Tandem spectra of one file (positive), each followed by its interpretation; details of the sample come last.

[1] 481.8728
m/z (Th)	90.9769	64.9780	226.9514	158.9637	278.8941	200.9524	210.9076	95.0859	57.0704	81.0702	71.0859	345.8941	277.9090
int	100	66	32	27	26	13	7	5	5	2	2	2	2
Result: Likely inorganic or metal-containing ion. Retention time: 5.7 min.

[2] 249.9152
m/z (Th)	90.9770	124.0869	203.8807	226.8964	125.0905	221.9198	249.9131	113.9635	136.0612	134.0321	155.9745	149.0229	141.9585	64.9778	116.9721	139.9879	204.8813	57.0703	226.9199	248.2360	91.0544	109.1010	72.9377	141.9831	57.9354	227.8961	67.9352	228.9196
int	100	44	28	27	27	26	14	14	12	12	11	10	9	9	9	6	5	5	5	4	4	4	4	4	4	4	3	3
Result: Likely inorganic or metal-containing ion. Retention time: 5.7 min.

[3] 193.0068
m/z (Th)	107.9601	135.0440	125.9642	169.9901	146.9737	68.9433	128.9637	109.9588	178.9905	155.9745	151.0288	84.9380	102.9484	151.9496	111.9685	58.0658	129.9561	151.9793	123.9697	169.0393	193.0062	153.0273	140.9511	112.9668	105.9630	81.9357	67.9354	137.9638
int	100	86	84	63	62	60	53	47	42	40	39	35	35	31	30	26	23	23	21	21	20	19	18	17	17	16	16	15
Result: Likely inorganic or metal-containing ion. Retention time: 5.7 min.

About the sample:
MS platform: Q Exactive Plus
Sample: run type: standard; method: C8 reverse phase, positive mode ddMS2, Q Exactive Plus
Data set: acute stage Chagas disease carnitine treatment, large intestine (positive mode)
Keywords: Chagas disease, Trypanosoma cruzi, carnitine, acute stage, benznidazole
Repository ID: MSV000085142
